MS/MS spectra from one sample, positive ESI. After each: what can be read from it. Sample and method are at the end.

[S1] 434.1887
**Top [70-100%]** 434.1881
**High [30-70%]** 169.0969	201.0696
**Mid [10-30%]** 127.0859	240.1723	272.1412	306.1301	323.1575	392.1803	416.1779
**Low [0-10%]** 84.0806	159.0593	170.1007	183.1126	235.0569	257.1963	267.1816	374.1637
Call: C17H32N5O4S2+; most likely C17H31N5O4S2 as [M+H]+. No structure assigned. Class: Carboxylic acids and derivatives. (p = 0.84). Observed at 0.5 min.
Fragment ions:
  m/z 84.0806 C5H10N+
  m/z 127.0859 C6H11N2O+
  m/z 159.0593 C6H11N2OS+
  m/z 169.0969 C8H13N2O2+
  m/z 183.1126 C9H15N2O2+
  m/z 240.1723 C12H22N3O2+ (loss of C5H10N2O2S2)
  m/z 267.1816 C13H23N4O2+ (loss of C4H9NO2S2)
  m/z 392.1803 C15H30N5O3S2+ (loss of C2H2O)
  m/z 416.1779 C17H30N5O3S2+ (loss of H2O)
  m/z 434.1881 C17H32N5O4S2+ (precursor)

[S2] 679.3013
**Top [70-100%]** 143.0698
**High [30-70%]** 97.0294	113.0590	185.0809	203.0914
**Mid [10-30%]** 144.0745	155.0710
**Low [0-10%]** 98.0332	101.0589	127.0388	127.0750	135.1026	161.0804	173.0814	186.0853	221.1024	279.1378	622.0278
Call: C27H51O19+; most likely C27H50O19 as [M+H]+. No structure assigned. (p = 0.83). Observed at 2.2 min.
Fragment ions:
  m/z 97.0294 C5H5O2+
  m/z 101.0589 C5H9O2+
  m/z 113.0590 C6H9O2+
  m/z 127.0388 C6H7O3+
  m/z 127.0750 C7H11O2+
  m/z 135.1026 C6H15O3+
  m/z 143.0698 C7H11O3+
  m/z 155.0710 C8H11O3+
  m/z 161.0804 C7H13O4+
  m/z 173.0814 C8H13O4+
  m/z 185.0809 C9H13O4+
  m/z 203.0914 C9H15O5+
  m/z 221.1024 C9H17O6+
  m/z 279.1378 C19H19O2+

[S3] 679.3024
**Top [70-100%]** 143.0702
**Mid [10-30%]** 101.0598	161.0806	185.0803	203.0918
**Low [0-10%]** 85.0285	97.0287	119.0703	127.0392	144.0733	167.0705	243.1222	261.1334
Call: Best ion formula, uncertain: C27H51O19+. A better scan would help confirm this. (p = 0.83). Observed at 3.0 min.
Fragment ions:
  m/z 85.0285 C4H5O2+
  m/z 97.0287 C5H5O2+
  m/z 101.0598 C5H9O2+
  m/z 119.0703 C5H11O3+
  m/z 127.0392 C6H7O3+
  m/z 143.0702 C7H11O3+
  m/z 161.0806 C7H13O4+
  m/z 167.0705 C9H11O3+
  m/z 185.0803 C9H13O4+
  m/z 203.0918 C9H15O5+
  m/z 243.1222 C12H19O5+
  m/z 261.1334 C12H21O6+

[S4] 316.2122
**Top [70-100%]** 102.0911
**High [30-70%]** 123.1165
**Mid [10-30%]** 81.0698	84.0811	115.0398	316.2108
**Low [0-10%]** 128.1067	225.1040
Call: C16H30NO5+; most likely C16H29NO5 as [M+H]+. No structure assigned. Class: Fatty Acyls. (p = 0.89). Observed at 3.1 min.
Ranked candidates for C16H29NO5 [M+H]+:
  0.11 COC(=O)CCC(=O)OCCN1C(C)(C)CC(O)CC1(C)C
  0.03 CC1(C)CC(OC(=O)CCCC(=O)O)CC(C)(C)N1CCO (in silico)
  0.03 COC(=O)CCC(=O)OC1CC(C)(C)N(CCO)C(C)(C)C1 (in silico)
  0.83 something else
Fragment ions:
  m/z 81.0698 C6H9+
  m/z 84.0811 C5H10N+
  m/z 102.0911 C5H12NO+
  m/z 115.0398 C5H7O3+
  m/z 123.1165 C9H15+ (loss of C7H15NO5)
  m/z 128.1067 C7H14NO+ (loss of C9H16O4)
  m/z 316.2108 C16H30NO5+ (precursor)

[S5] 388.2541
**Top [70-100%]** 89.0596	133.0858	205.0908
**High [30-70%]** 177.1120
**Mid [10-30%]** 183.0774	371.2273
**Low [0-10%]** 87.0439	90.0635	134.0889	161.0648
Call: Likely Octaethylene glycol, OCCOCCOCCOCCOCCOCCOCCOCCO (C16H34O9, [M+NH4]+). (p = 0.83). Observed at 3.4 min.
Ranked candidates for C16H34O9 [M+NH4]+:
  0.83 Octaethylene glycol, OCCOCCOCCOCCOCCOCCOCCOCCO
  0.17 something else
Fragment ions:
  m/z 87.0439 C4H7O2+
  m/z 89.0596 C4H9O2+ (*CCOCCO)
  m/z 133.0858 C6H13O3+ (*CCOCCOCCO)
  m/z 177.1120 C8H17O4+ (*CCOCCOCCOCCO)
  m/z 371.2273 C16H35O9+ (loss of NH3)

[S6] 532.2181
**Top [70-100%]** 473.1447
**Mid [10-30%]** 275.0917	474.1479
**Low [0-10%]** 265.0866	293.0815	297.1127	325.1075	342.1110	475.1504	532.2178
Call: Mass differences fit C3H9N to 473.1447. Formula candidates: C27H34NO10+, score 0.14. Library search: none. Observed at 3.5 min.

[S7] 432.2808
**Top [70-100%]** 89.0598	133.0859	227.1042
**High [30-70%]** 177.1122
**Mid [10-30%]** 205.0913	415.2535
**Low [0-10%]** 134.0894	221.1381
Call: Tentatively Nonaethylene glycol, OCCOCCOCCOCCOCCOCCOCCOCCOCCO (C18H38O10, [M+NH4]+). (p = 0.68). Observed at 3.6 min.
Ranked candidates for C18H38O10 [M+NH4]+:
  0.68 Nonaethylene glycol, OCCOCCOCCOCCOCCOCCOCCOCCOCCO
  0.32 something else
Fragment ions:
  m/z 89.0598 C4H9O2+
  m/z 133.0859 C6H13O3+
  m/z 177.1122 C8H17O4+
  m/z 221.1381 C10H21O5+
  m/z 227.1042 C15H15O2+
  m/z 415.2535 C18H39O10+ (loss of NH3)

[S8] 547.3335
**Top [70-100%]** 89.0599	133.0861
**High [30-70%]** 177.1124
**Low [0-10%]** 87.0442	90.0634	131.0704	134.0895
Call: Likely dodecaethylene glycol, OCCOCCOCCOCCOCCOCCOCCOCCOCCOCCOCCOCCO (C24H50O13, [M+H]+). (p = 0.83). Observed at 3.9 min.
Ranked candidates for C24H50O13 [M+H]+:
  0.83 dodecaethylene glycol, OCCOCCOCCOCCOCCOCCOCCOCCOCCOCCOCCOCCO
  0.17 something else
Fragment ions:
  m/z 87.0442 C4H7O2+
  m/z 89.0599 C4H9O2+ (*CCOCCO)
  m/z 131.0704 C6H11O3+
  m/z 133.0861 C6H13O3+ (*CCOCCOCCO)
  m/z 177.1124 C8H17O4+ (*CCOCCOCCOCCO)

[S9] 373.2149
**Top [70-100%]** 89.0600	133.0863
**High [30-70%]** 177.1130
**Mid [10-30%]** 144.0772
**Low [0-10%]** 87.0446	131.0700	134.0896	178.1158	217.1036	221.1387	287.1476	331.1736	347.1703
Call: Reads as magnesium adduct ion (MgC17H35NO4S+). (p = 0.54). Observed at 4.1 min.

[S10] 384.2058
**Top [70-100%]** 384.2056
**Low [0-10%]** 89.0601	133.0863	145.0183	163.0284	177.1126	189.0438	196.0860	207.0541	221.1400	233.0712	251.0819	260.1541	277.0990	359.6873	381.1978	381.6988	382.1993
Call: Best ion formula, uncertain: C19H30NO7+. This spectrum alone may not be enough to confirm it. Observed at 4.2 min.

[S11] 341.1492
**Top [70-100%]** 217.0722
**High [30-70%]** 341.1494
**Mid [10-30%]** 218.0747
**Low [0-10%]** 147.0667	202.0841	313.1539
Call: C17H22N2NaO4+; most likely C17H22N2O4 as [M+Na]+. No structure assigned. Another ion of the same compound would help confirm this. (p = 0.81). Observed at 4.4 min.
Fragment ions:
  m/z 147.0667 C6H11O4+ (loss of C11H11N2Na)
  m/z 313.1539 C16H22N2NaO3+ (loss of CO)
  m/z 341.1494 C17H22N2NaO4+ (precursor)

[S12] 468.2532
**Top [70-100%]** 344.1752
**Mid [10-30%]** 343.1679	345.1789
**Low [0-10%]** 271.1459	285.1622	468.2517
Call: Formula candidates: C24H39NO6P+, score 0.35; C23H38N3O5S+, score 0.12. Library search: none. Observed at 4.4 min.

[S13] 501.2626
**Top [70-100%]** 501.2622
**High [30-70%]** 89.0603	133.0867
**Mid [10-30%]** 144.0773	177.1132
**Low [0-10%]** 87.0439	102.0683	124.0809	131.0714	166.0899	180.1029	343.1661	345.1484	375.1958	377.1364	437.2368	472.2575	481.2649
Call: Small ions: 89.0603 C4H9O2+, 87.0439 C4H7O2+. No confident formula. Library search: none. Observed at 4.5 min.

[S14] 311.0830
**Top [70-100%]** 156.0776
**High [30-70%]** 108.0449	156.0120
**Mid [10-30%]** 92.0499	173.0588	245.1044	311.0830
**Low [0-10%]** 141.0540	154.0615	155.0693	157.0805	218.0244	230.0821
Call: Likely Sulfadimethoxine, COc1cc(NS(=O)(=O)c2ccc(N)cc2)nc(OC)n1 (C12H14N4O4S, [M+H]+). (p = 0.79). Observed at 4.5 min.
Ranked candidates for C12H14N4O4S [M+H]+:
  0.79 Sulfadimethoxine, COc1cc(NS(=O)(=O)c2ccc(N)cc2)nc(OC)n1
  0.09 sulphamoprine, COc1cc(OC)nc(NS(=O)(=O)c2ccc(N)cc2)n1
  0.05 Sulfadoxine, COc1ncnc(NS(=O)(=O)c2ccc(N)cc2)c1OC
  0.07 something else
Fragment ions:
  m/z 92.0499 C6H6N+ (*c1ccc(N)cc1)
  m/z 108.0449 C6H6NO+
  m/z 141.0540 C7H9O3+ (loss of C5H6N4OS)
  m/z 154.0615 C6H8N3O2+ (*Nc1cc(OC)nc(OC)n1)
  m/z 156.0120 C6H6NO2S+ (*S(=O)(=O)c1ccc(N)cc1)
  m/z 156.0776 C6H10N3O2+ (*Nc1cc(OC)nc(OC)n1)
  m/z 218.0244 C6H8N3O4S+ (*S(=O)(=O)Nc1cc(OC)nc(OC)n1)
  m/z 245.1044 C12H13N4O2+ (loss of H2O2S)
  m/z 311.0830 C12H15N4O4S+ (precursor)

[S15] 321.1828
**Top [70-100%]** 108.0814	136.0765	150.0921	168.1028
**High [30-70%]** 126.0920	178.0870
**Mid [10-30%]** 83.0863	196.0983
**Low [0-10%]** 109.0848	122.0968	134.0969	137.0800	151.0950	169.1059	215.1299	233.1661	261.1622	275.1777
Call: C17H25N2O4+; most likely C17H24N2O4 as [M+H]+. No structure assigned. A better scan would help confirm this. (p = 0.84). Observed at 4.5 min.
Fragment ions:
  m/z 83.0863 C6H11+
  m/z 108.0814 C7H10N+
  m/z 122.0968 C8H12N+ (loss of C9H13NO4)
  m/z 126.0920 C7H12NO+ (loss of C10H13NO3)
  m/z 134.0969 C9H12N+ (loss of C8H13NO4)
  m/z 136.0765 C8H10NO+ (loss of C9H15NO3)
  m/z 150.0921 C9H12NO+ (loss of C8H13NO3)
  m/z 168.1028 C9H14NO2+ (loss of C8H11NO2)
  m/z 178.0870 C10H12NO2+ (loss of C7H13NO2)
  m/z 196.0983 C10H14NO3+ (loss of C7H11NO)
  m/z 215.1299 C11H19O4+ (loss of C6H6N2)
  m/z 233.1661 C14H21N2O+ (loss of C3H4O3)
  m/z 261.1622 C15H21N2O2+ (loss of C2H4O2)
  m/z 275.1777 C16H23N2O2+ (loss of CH2O2)

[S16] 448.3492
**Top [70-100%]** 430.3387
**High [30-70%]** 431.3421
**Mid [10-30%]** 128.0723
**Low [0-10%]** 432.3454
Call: Composition C27H46NO4+; not identified further. A better scan would help confirm this. Observed at 4.8 min.

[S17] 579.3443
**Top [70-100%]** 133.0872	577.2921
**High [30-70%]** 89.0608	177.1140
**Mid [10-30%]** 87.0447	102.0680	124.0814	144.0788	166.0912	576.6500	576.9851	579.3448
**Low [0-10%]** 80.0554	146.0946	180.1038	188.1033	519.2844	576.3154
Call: Small ions: 89.0608 C4H9O2+, 87.0447 C4H7O2+. No confident formula. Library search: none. Observed at 5.0 min.

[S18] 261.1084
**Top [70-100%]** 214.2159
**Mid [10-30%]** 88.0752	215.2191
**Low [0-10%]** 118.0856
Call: Small ions: 118.0856 C5H12NO2+, 88.0752 C4H10NO+. No confident formula. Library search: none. Observed at 5.2 min.

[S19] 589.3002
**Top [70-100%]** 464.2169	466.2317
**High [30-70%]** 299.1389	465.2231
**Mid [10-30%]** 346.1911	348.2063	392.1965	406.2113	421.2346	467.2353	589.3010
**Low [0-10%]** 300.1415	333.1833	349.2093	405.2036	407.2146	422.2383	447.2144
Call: C33H41N4O6+; most likely C33H40N4O6 as [M+H]+. No structure assigned. Class: Tetrapyrroles and derivatives. (p = 0.87). Observed at 5.2 min.
Ranked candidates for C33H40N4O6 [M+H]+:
  0.13 CC=C1C(=CC2=NC(=Cc3[nH]c(CC4NC(=O)C(CC)=C4C)c(C)c3CCC(=O)O)C(CCC(=O)O)=C2C)NC(=O)C1C (in silico)
  0.87 something else
Fragment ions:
  m/z 299.1389 C17H19N2O3+
  m/z 346.1911 C22H24N3O+
  m/z 348.2063 C22H26N3O+
  m/z 392.1965 C23H26N3O3+ (loss of C10H15NO3)
  m/z 406.2113 C24H28N3O3+ (loss of C9H13NO3)
  m/z 447.2144 C28H31O5+ (loss of C5H10N4O)
  m/z 464.2169 C26H30N3O5+ (loss of C7H11NO)
  m/z 466.2317 C26H32N3O5+ (loss of C7H9NO)
  m/z 589.3010 C33H41N4O6+ (precursor)

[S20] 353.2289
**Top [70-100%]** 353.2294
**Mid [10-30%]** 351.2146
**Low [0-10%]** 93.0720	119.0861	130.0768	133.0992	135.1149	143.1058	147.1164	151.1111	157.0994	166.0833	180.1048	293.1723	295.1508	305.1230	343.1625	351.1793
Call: Best ion formula, uncertain: C18H34NaO5+. A better scan would help confirm this. (p = 0.82). Observed at 5.3 min.
Fragment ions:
  m/z 119.0861 C9H11+
  m/z 143.1058 C8H15O2+
  m/z 293.1723 C15H26NaO4+ (loss of C3H8O)
  m/z 295.1508 C14H24NaO5+ (loss of C4H10)
  m/z 353.2294 C18H34NaO5+ (precursor)

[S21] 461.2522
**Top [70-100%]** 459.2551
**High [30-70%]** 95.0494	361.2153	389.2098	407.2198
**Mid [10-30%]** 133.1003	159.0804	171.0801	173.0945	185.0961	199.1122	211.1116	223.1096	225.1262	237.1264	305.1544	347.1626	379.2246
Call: Mass differences fit 3 H2O to 407.2198. No confident formula. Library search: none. Observed at 5.3 min.

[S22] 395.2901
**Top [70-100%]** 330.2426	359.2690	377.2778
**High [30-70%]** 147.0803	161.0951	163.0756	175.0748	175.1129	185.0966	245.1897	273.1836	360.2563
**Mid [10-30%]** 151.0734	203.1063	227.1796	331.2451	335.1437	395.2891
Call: C22H39N2O4+; most likely C22H38N2O4 as [M+H]+. No structure assigned. (p = 0.76). Observed at 5.4 min.
Fragment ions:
  m/z 147.0803 C10H11O+
  m/z 161.0951 C11H13O+
  m/z 163.0756 C10H11O2+
  m/z 175.0748 C11H11O2+
  m/z 175.1129 C12H15O+
  m/z 185.0966 C13H13O+
  m/z 203.1063 C13H15O2+ (loss of C9H24N2O2)
  m/z 245.1897 C17H25O+ (loss of C5H14N2O3)
  m/z 273.1836 C13H25N2O4+ (loss of C9H14)
  m/z 330.2426 C21H32NO2+ (loss of CH7NO2)
  m/z 359.2690 C22H35N2O2+ (loss of 2 H2O)
  m/z 360.2563 C22H34NO3+ (loss of H2O + NH3)
  m/z 377.2778 C22H37N2O3+ (loss of H2O)
  m/z 395.2891 C22H39N2O4+ (precursor)

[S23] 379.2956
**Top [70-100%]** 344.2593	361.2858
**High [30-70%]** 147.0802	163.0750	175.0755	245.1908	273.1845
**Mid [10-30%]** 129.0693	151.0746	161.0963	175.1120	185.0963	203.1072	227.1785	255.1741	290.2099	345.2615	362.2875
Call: C22H39N2O3+; most likely C22H38N2O3 as [M+H]+. No structure assigned. (p = 0.77). Observed at 5.5 min.
Fragment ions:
  m/z 129.0693 C10H9+
  m/z 147.0802 C10H11O+
  m/z 151.0746 C9H11O2+
  m/z 161.0963 C11H13O+
  m/z 163.0750 C10H11O2+
  m/z 175.0755 C11H11O2+
  m/z 175.1120 C12H15O+
  m/z 185.0963 C13H13O+ (loss of C9H26N2O2)
  m/z 203.1072 C13H15O2+ (loss of C9H24N2O)
  m/z 245.1908 C17H25O+ (loss of C5H14N2O2)
  m/z 290.2099 C18H28NO2+ (loss of C4H11NO)
  m/z 344.2593 C22H34NO2+ (loss of H2O + NH3)
  m/z 361.2858 C22H37N2O2+ (loss of H2O)

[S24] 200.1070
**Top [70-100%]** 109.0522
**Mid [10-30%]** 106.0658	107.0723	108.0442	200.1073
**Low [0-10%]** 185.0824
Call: [M+H]+ of C13H13NO; a weak lead is 3-(4-methylanilino)phenol, Cc1ccc(Nc2cccc(O)c2)cc1 or something close to it. (p = 0.51). Observed at 5.7 min.
Fragment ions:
  m/z 106.0658 C7H8N+ (loss of C6H6O)
  m/z 108.0442 C6H6NO+ (loss of C7H8)
  m/z 200.1073 C13H14NO+ (precursor)

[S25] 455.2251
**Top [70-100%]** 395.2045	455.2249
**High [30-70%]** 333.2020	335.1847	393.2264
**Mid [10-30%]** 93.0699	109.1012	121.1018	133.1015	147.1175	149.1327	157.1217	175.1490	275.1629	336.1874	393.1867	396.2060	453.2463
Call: Mass differences fit C2H4O2 to 395.2045, C6H12O6 to 275.1629. No confident formula. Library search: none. Observed at 5.7 min.

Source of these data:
Organism or sample type: Homo sapiens
Instrument: maXis
Study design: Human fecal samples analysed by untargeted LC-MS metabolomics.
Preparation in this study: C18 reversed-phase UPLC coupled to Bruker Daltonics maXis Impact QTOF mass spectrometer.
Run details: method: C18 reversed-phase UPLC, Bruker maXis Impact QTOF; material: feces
Study: ONR - Human- QTOF
Keywords: human, fecal
